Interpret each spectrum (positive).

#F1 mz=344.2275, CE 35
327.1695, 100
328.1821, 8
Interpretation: Ion formula C14H34NO8+; adduct and structure open. A better scan would help confirm this. Some main peaks are unassigned, so the spectrum may be mixed. It comes off at 25.7 min.

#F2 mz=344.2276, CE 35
327.2018, 100 = C14H31O8+
328.2986, 9
Interpretation: C14H30O8, seen as [M+NH4]+; assigned to heptaethylene glycol, OCCOCCOCCOCCOCCOCCOCCO. A better scan would help confirm this. (p = 0.90). It comes off at 25.7 min.
Possible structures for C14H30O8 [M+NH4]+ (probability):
- heptaethylene glycol, OCCOCCOCCOCCOCCOCCOCCO 0.90
- none of these 0.10

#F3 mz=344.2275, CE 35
327.2004, 100 = C14H31O8+
328.2720, 7
Interpretation: C14H30O8, seen as [M+NH4]+; assigned to heptaethylene glycol, OCCOCCOCCOCCOCCOCCOCCO. A better scan would help confirm this. (p = 0.90). It comes off at 25.7 min.
Possible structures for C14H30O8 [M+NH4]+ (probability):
- heptaethylene glycol, OCCOCCOCCOCCOCCOCCOCCO 0.90
- none of these 0.10

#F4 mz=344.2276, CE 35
327.2031, 100 = C14H31O8+
328.1473, 9
Interpretation: C14H30O8, seen as [M+NH4]+; assigned to heptaethylene glycol, OCCOCCOCCOCCOCCOCCOCCO. A better scan would help confirm this. (p = 0.90). It comes off at 25.7 min.
Possible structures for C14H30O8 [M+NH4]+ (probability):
- heptaethylene glycol, OCCOCCOCCOCCOCCOCCOCCO 0.90
- none of these 0.10

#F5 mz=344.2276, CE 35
327.2019, 100 = C14H31O8+
328.2838, 9
Interpretation: C14H30O8, seen as [M+NH4]+; assigned to heptaethylene glycol, OCCOCCOCCOCCOCCOCCOCCO. A better scan would help confirm this. (p = 0.90). It comes off at 25.7 min.
Possible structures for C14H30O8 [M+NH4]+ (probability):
- heptaethylene glycol, OCCOCCOCCOCCOCCOCCOCCO 0.90
- none of these 0.10

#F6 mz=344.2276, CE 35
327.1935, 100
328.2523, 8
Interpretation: Ion formula C14H34NO8+; adduct and structure open. A better scan would help confirm this. Some main peaks are unassigned, so the spectrum may be mixed. It comes off at 25.7 min.

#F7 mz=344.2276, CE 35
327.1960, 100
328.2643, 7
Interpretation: Ion formula C14H34NO8+; adduct and structure open. A better scan would help confirm this. It comes off at 25.7 min.

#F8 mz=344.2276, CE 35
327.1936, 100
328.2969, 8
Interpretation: Ion formula C14H34NO8+; adduct and structure open. A better scan would help confirm this. Some main peaks are unassigned, so the spectrum may be mixed. It comes off at 25.7 min.

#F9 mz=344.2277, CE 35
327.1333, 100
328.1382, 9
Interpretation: Ion formula C14H34NO8+; adduct and structure open. A better scan would help confirm this. Some main peaks are unassigned, so the spectrum may be mixed. It comes off at 25.8 min.

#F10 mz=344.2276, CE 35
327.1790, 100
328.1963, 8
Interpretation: Ion formula C14H34NO8+; adduct and structure open. A better scan would help confirm this. Some main peaks are unassigned, so the spectrum may be mixed. It comes off at 25.8 min.

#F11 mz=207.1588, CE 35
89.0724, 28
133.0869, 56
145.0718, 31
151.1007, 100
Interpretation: Likely formula C10H22O4 ([M+H]+, ion C10H23O4+). Some main peaks are unassigned, so the spectrum may be mixed. It comes off at 35.0 min.

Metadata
Mass spectrometer: LTQ-FT (Thermo Fisher Scientific)
Sample metadata: blank injection
Project: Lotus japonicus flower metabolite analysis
